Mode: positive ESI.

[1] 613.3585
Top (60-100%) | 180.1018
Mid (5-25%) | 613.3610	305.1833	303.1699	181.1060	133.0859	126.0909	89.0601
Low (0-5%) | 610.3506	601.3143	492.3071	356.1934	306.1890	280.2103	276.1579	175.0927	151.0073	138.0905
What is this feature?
Tentative composition C33H49N4O7+. Confidence 0.70. Elutes at 4.1 min.
Assigned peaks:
- 613.3610 precursor
- 303.1699 C17H23N2O3+
- 180.1018 C10H14NO2+
- 138.0905 C8H12NO+
- 126.0909 C7H12NO+

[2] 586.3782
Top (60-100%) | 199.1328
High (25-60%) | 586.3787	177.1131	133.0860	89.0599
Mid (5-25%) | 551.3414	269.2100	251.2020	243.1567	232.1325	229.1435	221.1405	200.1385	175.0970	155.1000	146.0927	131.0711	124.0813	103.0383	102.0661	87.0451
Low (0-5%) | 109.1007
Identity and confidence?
Ion C27H56NO12+, likely [M+NH4]+ of C27H52O12; structure open. A better scan would help confirm this. Confidence 0.72. Elutes at 4.2 min.
Assigned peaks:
- 586.3787 precursor
- 551.3414 C27H51O11+ (loss of H2O + NH3)
- 269.2100 C16H29O3+
- 232.1325 C14H18NO2+
- 229.1435 C12H21O4+
- 221.1405 C13H19NO2+•
- 199.1328 C11H19O3+
- 175.0970 C8H15O4+
- 109.1007 C8H13+
- 103.0383 C4H7O3+
- 89.0599 C4H9O2+

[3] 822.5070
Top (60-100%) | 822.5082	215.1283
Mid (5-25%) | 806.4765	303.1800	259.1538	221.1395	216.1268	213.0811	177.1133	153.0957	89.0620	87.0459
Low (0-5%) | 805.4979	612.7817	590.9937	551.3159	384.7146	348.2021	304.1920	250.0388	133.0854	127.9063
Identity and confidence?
Ion C37H76NO18+, likely [M+NH4]+ of C37H72O18; structure open. A better scan would help confirm this. Confidence 0.84. Elutes at 4.1 min.
Assigned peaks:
- 822.5082 precursor
- 806.4765 C36H72NO18+ (loss of CH4)
- 348.2021 C16H30NO7+
- 304.1920 C18H26NO3+
- 303.1800 C15H27O6+
- 259.1538 C13H23O5+
- 250.0388 C4H12NO11+
- 215.1283 C11H19O4+
Ranked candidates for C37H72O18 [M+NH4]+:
- O=C(O)CCCCCCCC(=O)OCCOCCOCCOCCOCCOCCOCCOCCOCCOCCOCCOCCOCCOCCO (in silico) 0.16
- other 0.84

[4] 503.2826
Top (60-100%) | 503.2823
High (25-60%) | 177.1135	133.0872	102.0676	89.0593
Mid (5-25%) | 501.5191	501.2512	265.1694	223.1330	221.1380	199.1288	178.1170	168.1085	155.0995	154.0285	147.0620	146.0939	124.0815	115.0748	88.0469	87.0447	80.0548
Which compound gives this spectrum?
Tentative composition C23H44NaO10+. This ion alone may not settle the call. Elutes at 4.1 min.

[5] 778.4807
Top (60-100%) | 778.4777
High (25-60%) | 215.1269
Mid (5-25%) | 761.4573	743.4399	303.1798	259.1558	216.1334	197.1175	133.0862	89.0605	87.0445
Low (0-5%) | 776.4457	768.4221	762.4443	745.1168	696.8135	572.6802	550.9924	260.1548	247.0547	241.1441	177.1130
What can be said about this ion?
Tentative composition C35H72NO17+. Confidence 0.58. Elutes at 4.1 min.
Assigned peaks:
- 778.4777 precursor
- 762.4443 C34H68NO17+ (loss of CH4)
- 743.4399 C35H67O16+ (loss of H2O + NH3)
- 303.1798 C15H27O6+
- 260.1548 C20H20+•
- 259.1558 C16H21NO2+•
- 241.1441 C13H21O4+
- 215.1269 C11H19O4+
- 197.1175 C11H17O3+
- 89.0605 C4H9O2+
- 87.0445 C4H7O2+

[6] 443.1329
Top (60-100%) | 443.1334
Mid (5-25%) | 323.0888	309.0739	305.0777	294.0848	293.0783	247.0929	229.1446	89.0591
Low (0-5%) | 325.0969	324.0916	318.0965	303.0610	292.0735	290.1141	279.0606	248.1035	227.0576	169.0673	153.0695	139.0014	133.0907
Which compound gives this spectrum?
Tentative composition C23H23O9+. A better scan would help confirm this. Elutes at 4.0 min.

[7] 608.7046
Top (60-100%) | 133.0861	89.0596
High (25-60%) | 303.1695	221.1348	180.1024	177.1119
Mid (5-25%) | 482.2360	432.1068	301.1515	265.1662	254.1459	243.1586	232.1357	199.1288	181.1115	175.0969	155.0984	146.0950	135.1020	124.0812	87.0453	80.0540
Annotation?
Low-mass fragments fit 135.1020 C6H15O3+, 89.0596 C4H9O2+. Commonly read as 89.0596 (polyethylene glycol unit), though other structures fit. No confident formula. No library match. Elutes at 4.0 min.

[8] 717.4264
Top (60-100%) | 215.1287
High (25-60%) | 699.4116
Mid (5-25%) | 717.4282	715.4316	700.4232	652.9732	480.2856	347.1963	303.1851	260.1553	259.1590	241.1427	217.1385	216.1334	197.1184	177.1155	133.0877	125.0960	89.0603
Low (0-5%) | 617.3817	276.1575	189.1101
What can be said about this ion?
Ion C33H65O16+, likely [M+H]+ of C33H64O16; structure open. A better scan would help confirm this. Confidence 0.88. Elutes at 4.0 min.
Assigned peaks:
- 717.4282 precursor
- 699.4116 C33H63O15+ (loss of H2O)
- 241.1427 C13H21O4+
- 215.1287 C11H19O4+
- 125.0960 C8H13O+
- 89.0603 C4H9O2+
Ranked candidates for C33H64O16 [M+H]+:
- O=C(O)CCCCCCCC(=O)OCCOCCOCCOCCOCCOCCOCCOCCOCCOCCOCCOCCO (in silico) 0.07
- O=C(CCCCCCCC(=O)OCCOCCOCCOCCOCCOCCO)OCCOCCOCCOCCOCCOCCO (in silico) 0.03
- other 0.90

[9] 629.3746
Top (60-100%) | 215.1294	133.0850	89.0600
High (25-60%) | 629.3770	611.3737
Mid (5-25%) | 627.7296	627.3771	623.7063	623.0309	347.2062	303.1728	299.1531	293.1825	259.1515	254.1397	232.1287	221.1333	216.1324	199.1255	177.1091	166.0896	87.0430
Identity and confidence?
Tentative composition C29H57O14+. A better scan would help confirm this. Elutes at 4.0 min.

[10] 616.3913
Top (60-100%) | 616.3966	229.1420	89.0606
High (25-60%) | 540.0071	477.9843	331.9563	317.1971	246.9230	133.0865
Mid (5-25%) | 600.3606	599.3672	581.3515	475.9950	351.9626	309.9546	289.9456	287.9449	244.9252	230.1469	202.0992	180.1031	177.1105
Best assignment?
Losses from the precursor: H2O + NH3 to 581.3515. No confident formula. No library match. Elutes at 4.1 min.

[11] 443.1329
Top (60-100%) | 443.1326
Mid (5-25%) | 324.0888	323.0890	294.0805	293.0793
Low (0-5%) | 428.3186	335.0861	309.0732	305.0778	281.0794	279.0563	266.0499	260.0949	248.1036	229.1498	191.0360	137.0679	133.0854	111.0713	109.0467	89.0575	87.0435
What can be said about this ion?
Tentative composition C23H23O9+. Elutes at 4.0 min.

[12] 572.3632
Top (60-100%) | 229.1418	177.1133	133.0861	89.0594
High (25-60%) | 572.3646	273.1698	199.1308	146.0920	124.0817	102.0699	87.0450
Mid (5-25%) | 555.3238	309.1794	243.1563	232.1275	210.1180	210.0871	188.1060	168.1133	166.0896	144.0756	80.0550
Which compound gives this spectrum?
Tentative composition C26H54NO12+. A better scan would help confirm this. Elutes at 4.1 min.

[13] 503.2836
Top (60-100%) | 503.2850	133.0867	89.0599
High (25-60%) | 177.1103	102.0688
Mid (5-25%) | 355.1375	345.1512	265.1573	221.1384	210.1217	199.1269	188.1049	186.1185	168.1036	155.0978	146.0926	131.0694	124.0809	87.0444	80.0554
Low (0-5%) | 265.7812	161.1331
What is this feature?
Tentative composition C23H44NaO10+. This ion alone may not settle the call. Elutes at 4.0 min.

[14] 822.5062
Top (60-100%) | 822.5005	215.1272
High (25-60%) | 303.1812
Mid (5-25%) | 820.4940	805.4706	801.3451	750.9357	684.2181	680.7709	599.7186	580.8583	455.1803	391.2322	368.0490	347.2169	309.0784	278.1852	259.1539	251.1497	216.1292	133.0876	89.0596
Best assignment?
The ion is C37H76NO18+. A better scan would help confirm this. Confidence 0.90. Elutes at 4.1 min.
Assigned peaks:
- 391.2322 C19H35O8+
- 303.1812 C15H27O6+
- 259.1539 C13H23O5+
- 251.1497 C11H23O6+
- 215.1272 C11H19O4+
- 89.0596 C4H9O2+

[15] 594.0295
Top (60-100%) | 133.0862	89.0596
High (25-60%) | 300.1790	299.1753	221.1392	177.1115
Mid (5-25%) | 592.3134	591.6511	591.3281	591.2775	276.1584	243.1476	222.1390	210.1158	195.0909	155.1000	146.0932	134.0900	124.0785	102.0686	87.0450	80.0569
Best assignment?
Low-mass fragments fit 89.0596 C4H9O2+. Commonly read as 89.0596 (polyethylene glycol unit), though other structures fit. No confident formula. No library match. Elutes at 4.0 min.

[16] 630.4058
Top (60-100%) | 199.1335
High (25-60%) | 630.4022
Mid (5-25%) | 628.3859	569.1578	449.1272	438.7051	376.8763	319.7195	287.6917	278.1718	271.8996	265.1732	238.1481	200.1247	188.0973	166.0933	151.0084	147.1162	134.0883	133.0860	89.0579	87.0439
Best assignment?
Ion C29H60NO13+, likely [M+NH4]+ of C29H56O13; structure open. A better scan would help confirm this. Confidence 0.78. Elutes at 4.2 min.
Assigned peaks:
- 630.4022 precursor
- 199.1335 C11H19O3+
- 147.1162 C11H15+
- 87.0439 C4H7O2+

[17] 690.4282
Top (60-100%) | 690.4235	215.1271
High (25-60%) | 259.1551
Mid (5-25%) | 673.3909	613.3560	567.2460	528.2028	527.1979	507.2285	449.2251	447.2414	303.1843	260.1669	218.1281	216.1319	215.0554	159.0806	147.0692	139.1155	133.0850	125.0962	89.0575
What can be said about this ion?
Ion C31H64NO15+, likely [M+NH4]+ of C31H60O15; structure open. A better scan would help confirm this. Confidence 0.88. Elutes at 4.0 min.
Assigned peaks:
- 690.4235 precursor
- 507.2285 C19H39O15+
- 447.2414 C18H39O12+
- 259.1551 C13H23O5+
- 215.1271 C11H19O4+
- 215.0554 C9H11O6+
- 159.0806 C11H11O+
- 125.0962 C8H13O+
Ranked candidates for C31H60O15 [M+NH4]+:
- O=C(O)CCCCCCCC(=O)OCCOCCOCCOCCOCCOCCOCCOCCOCCOCCOCCO (in silico) 0.16
- other 0.84

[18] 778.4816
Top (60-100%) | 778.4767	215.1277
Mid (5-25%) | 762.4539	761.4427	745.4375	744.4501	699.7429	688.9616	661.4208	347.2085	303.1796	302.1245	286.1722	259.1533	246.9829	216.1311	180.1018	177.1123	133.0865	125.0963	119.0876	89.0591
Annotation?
Ion C35H72NO17+, likely [M+NH4]+ of C35H68O17; structure open. A better scan would help confirm this. Confidence 0.87. Elutes at 4.0 min.
Assigned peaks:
- 778.4767 precursor
- 347.2085 C20H29NO4+•
- 303.1796 C15H27O6+
- 302.1245 C13H20NO7+
- 259.1533 C13H23O5+
- 215.1277 C11H19O4+
- 180.1018 C10H14NO2+
- 125.0963 C8H13O+
- 89.0591 C4H9O2+
Ranked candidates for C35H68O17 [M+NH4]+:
- O=C(O)CCCCCCCC(=O)OCCOCCOCCOCCOCCOCCOCCOCCOCCOCCOCCOCCOCCO (in silico) 0.17
- other 0.83

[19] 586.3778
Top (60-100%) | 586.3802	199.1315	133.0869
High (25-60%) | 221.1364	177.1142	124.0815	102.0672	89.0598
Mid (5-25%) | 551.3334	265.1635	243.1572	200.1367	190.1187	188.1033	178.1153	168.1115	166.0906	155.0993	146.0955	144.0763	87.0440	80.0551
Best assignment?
Tentative composition C27H56NO12+. A better scan would help confirm this. Confidence 0.77. Elutes at 4.1 min.
Assigned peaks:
- 586.3802 precursor
- 265.1635 C12H25O6+
- 243.1572 C13H23O4+
- 221.1364 C10H21O5+
- 199.1315 C11H19O3+
- 89.0598 C4H9O2+
- 87.0440 C4H7O2+

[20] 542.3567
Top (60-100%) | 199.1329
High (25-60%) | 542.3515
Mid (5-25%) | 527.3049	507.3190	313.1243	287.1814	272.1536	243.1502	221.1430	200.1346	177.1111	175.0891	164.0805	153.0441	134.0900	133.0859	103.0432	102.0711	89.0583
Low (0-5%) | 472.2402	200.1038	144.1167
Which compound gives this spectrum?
Tentative composition C25H52NO11+. A better scan would help confirm this. Confidence 0.53. Elutes at 4.1 min.
Assigned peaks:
- 542.3515 precursor
- 199.1329 C11H19O3+

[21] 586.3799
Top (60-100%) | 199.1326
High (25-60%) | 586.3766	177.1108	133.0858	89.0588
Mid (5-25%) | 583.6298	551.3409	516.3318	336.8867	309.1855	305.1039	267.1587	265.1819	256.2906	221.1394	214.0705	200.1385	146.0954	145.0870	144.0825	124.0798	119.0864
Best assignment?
Tentative composition C27H56NO12+. A better scan would help confirm this. Confidence 0.81. Elutes at 4.1 min.
Assigned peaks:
- 586.3766 precursor
- 551.3409 C27H51O11+ (loss of H2O + NH3)
- 309.1855 C21H25O2+
- 267.1587 C15H23O4+
- 265.1819 C19H23N+•
- 221.1394 C13H19NO2+•
- 214.0705 C9H12NO5+
- 199.1326 C11H19O3+
- 89.0588 C4H9O2+

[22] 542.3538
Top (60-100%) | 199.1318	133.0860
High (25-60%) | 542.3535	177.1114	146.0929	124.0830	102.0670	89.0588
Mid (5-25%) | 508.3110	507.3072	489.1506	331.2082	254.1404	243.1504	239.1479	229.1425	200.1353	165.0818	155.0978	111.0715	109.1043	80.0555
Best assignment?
Tentative composition C25H52NO11+. A better scan would help confirm this. Confidence 0.80. Elutes at 4.1 min.
Assigned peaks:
- 542.3535 precursor
- 508.3110 C24H46NO10+ (loss of CH6O)
- 239.1479 C10H23O6+
- 229.1425 C12H21O4+
- 199.1318 C11H19O3+
- 89.0588 C4H9O2+

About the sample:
Organism or sample type: Homo sapiens
Mass spectrometer: maXis
Study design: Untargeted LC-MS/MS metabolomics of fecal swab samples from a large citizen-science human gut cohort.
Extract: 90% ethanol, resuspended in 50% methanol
Clinical group: unhealthy (not otherwise specified)
Material: feces
Title: AmericanGut3K dataset
Tags: Fecal
